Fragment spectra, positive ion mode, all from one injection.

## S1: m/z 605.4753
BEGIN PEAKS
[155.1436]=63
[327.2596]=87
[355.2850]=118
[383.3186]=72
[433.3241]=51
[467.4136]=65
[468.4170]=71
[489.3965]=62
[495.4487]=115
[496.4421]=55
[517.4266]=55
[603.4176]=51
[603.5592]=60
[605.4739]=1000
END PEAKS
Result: Best ion formula, uncertain: C35H66NaO6+. RT 740 s.

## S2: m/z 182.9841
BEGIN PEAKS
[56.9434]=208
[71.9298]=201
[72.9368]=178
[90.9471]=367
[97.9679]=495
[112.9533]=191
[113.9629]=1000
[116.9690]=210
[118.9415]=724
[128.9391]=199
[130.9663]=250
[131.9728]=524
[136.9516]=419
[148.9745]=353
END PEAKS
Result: Likely inorganic or metal-containing ion. (p = 0.80). RT 802 s.

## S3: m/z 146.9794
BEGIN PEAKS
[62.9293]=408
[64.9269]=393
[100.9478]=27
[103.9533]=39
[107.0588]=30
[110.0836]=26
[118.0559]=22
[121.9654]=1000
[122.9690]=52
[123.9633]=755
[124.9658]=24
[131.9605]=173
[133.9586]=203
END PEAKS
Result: Likely inorganic or metal-containing ion. (p = 0.80). RT 786 s.

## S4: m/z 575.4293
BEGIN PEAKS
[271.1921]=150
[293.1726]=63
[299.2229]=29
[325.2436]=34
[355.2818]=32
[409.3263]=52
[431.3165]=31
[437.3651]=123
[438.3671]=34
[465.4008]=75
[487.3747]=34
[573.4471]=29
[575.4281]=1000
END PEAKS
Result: The ion is C33H60NaO6+. A better scan would help confirm this. RT 674 s.

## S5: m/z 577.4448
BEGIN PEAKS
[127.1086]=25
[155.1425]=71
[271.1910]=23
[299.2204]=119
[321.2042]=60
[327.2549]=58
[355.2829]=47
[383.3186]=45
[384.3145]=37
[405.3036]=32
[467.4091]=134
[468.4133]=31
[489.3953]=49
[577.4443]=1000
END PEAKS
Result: Low-mass fragments fit 155.1425 C10H19O+. RT 705 s.

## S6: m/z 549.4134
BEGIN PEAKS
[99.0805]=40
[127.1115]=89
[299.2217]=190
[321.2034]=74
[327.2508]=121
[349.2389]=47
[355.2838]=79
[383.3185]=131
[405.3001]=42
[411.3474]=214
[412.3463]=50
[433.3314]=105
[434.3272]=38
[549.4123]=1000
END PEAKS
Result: Best ion formula, uncertain: C31H58NaO6+. A better scan would help confirm this. RT 669 s.

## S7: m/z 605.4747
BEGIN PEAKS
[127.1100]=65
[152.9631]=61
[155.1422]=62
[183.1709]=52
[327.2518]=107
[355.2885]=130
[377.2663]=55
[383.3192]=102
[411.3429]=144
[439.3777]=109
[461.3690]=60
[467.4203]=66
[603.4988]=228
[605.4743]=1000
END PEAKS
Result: The ion is C35H66NaO6+. RT 735 s.

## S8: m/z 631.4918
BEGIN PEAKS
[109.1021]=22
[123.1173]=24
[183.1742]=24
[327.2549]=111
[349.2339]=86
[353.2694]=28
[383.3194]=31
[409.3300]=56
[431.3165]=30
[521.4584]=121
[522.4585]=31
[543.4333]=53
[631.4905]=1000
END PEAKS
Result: Best ion formula, uncertain: C37H68NaO6+. A better scan would help confirm this. RT 746 s.

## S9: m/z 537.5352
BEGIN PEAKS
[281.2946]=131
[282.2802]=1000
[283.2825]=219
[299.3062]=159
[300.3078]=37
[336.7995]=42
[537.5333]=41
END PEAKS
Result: Best ion formula, uncertain: C34H69N2O2+. A better scan would help confirm this. RT 714 s.

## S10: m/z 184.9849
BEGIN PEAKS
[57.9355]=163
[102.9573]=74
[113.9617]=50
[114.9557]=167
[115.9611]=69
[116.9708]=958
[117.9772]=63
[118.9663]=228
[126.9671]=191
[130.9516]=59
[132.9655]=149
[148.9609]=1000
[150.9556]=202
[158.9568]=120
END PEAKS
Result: Likely inorganic or metal-containing ion. (p = 0.80). RT 793 s.

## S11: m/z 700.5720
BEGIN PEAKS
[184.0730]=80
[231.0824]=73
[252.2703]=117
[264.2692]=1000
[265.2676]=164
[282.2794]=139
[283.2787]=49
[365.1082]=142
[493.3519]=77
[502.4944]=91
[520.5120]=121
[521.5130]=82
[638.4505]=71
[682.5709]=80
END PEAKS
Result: The ion is C40H78NO8+. A better scan would help confirm this. RT 621 s.

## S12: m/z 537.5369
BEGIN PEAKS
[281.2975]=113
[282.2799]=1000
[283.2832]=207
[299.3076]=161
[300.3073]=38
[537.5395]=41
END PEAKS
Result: Best ion formula, uncertain: C34H69N2O2+. A better scan would help confirm this. RT 716 s.

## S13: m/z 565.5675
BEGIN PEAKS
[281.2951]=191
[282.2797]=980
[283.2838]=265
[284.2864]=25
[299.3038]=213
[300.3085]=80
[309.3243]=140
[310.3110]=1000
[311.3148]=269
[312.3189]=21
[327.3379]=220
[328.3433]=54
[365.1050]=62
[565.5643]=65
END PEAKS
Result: Best ion formula, uncertain: C36H73N2O2+. This spectrum alone may not be enough to confirm it. RT 786 s.

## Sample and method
Sample origin: Bos taurus (cow) with fermenting bacteria
Acquired on: maXis
Study design: Metabolite profiling of commercial and homemade yogurts, milk with yogurt culture, and organic milk from a food metabolomics class project. Samples differ by product type and brand, with a few runs of solvent blanks and standards.
Run details: extract: ethanol-water (19:1); material: milk with yogurt culture; method: C18 reverse phase, positive ESI, maXis Impact; brand: homemade (Horizon milk + Oikos yogurt)
Title: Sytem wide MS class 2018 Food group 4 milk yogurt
Tags: yogurt, milk, food, GFOP
